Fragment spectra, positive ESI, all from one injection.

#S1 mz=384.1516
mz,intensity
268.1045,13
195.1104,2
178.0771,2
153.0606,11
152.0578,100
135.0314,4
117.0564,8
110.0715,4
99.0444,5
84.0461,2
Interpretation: Best ion formula, uncertain: C15H22N5O7+. Class: Purine nucleosides. Eluted at 25 s.
Peak assignments: 99.0444: C5H7O2+ | 152.0578: C5H6N5O+ | 268.1045: C10H14N5O4+
Possible structures for C15H21N5O7 [M+H]+ (probability): Nc1nc2c(ncn2C2CC(O)C(CO)O2)c(=O)n1C1CC(O)C(CO)O1 (in silico) 0.14 | none of these 0.86

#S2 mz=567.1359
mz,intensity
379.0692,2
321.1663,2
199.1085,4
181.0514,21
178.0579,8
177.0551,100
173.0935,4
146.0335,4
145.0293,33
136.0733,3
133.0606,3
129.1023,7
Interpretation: Best ion formula, uncertain: C25H27O15+. Eluted at 181 s.
Peak assignments: 145.0293: C9H5O2+ | 177.0551: C10H9O3+ | 181.0514: C9H9O4+
Possible structures for C25H26O15 [M+H]+ (probability): COc1cc(C=CC(=O)OC(C(=O)O)C(O)C(O)C(OC(=O)c2cc(OC)c(O)c(OC)c2)C(=O)O)ccc1O (in silico) 0.13 | none of these 0.87

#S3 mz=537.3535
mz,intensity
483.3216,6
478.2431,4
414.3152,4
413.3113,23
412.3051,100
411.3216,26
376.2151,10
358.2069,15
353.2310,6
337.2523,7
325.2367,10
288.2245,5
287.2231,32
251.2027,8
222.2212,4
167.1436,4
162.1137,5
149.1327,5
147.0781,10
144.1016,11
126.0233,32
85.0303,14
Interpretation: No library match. No confident formula. Fragments with one fitting formula: 162.1137 C7H16NO3+, 149.1327 C11H17+. Eluted at 274 s.

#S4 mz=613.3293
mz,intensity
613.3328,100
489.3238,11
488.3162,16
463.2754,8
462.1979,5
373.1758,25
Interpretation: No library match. Tentative formulas, best first: C32H50N2NaO6S+ 0.12. Eluted at 241 s.

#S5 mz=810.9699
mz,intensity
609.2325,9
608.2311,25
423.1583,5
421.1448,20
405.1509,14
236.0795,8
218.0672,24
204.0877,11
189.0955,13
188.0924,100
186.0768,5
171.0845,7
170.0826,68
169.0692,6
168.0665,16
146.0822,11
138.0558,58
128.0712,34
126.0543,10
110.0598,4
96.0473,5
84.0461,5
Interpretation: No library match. No confident formula. Fragments with one fitting formula: 170.0826 C8H12NO3+, 168.0665 C8H10NO3+, 146.0822 C6H12NO3+, 138.0558 C7H8NO2+, 128.0712 C6H10NO2+. Eluted at 143 s.

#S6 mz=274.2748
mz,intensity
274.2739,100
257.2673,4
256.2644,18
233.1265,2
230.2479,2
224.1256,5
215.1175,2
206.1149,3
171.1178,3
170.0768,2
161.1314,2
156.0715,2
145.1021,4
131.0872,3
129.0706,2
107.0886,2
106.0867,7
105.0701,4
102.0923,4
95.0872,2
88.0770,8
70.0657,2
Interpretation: The ion is C16H36NO2+. Eluted at 312 s.
Peak assignments: 70.0657: C4H8N+ | 88.0770: C4H10NO+ | 102.0923: C5H12NO+ | 106.0867: C4H12NO2+ | 256.2644: C16H34NO+ | 274.2739: precursor
Possible structures (probability): Palmitic acid, CCCCCCCCCCCCCCCC(=O)O as [M+NH4]+ 0.30 | Lauryldiethanolamine, CCCCCCCCCCCCN(CCO)CCO as [M+H]+ 0.26 | Methyl pentadecanoate, CCCCCCCCCCCCCCC(=O)OC as [M+NH4]+ 0.05 | none of these 0.39

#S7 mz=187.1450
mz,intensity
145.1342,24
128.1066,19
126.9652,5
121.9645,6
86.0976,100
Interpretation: Likely formula C9H18N2O2 ([M+H]+, ion C9H19N2O2+). Eluted at 50 s.
Peak assignments: 86.0976: C5H12N+ | 145.1342: C7H17N2O+
Possible structures for C9H18N2O2 [M+H]+ (probability): N-(5-acetamidopentyl)acetamide, CC(=O)NCCCCCNC(C)=O 0.46 | none of these 0.54

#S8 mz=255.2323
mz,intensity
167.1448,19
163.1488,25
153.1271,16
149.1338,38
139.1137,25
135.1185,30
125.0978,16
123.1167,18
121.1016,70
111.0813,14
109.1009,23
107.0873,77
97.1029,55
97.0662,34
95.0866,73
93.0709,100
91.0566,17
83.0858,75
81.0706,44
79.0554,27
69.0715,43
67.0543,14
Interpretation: The ion is C16H31O2+. This scan alone may not settle the call. Eluted at 386 s.
Peak assignments: 67.0543: C5H7+ | 79.0554: C6H7+ | 81.0706: C6H9+ | 83.0858: C6H11+ | 93.0709: C7H9+ | 95.0866: C7H11+ | 97.0662: C6H9O+ | 109.1009: C8H13+ | 111.0813: C7H11O+ | 121.1016: C9H13+ | 123.1167: C9H15+ | 125.0978: C8H13O+ | 135.1185: C10H15+ | 167.1448: C11H19O+

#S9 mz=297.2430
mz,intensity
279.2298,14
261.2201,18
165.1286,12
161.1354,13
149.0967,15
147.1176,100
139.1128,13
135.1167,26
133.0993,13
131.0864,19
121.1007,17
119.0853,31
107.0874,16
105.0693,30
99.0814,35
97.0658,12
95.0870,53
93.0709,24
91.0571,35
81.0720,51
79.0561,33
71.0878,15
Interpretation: Likely formula C18H32O3 ([M+H]+, ion C18H33O3+). This scan alone may not settle the call. Eluted at 352 s.
Peak assignments: 93.0709: C7H9+ | 95.0870: C7H11+ | 97.0658: C6H9O+ | 99.0814: C6H11O+ | 119.0853: C9H11+ | 131.0864: C10H11+ | 135.1167: C10H15+ | 139.1128: C9H15O+ | 147.1176: C11H15+ | 149.0967: C10H13O+ | 165.1286: C11H17O+

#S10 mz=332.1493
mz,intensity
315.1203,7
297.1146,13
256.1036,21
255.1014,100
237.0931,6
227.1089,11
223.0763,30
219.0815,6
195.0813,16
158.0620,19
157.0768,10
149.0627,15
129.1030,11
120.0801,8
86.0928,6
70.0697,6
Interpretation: Best ion formula, uncertain: C18H22NO5+. Eluted at 166 s.

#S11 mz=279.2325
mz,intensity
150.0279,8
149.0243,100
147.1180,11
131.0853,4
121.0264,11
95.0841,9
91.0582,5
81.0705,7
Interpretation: Best ion formula, uncertain: C18H31O2+. Another ion of the same compound would help confirm this. Much of the strong signal is not assigned to this ion. Eluted at 416 s.

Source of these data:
Source: Acinonyx jubatus
Acquired on: maXis
Dataset: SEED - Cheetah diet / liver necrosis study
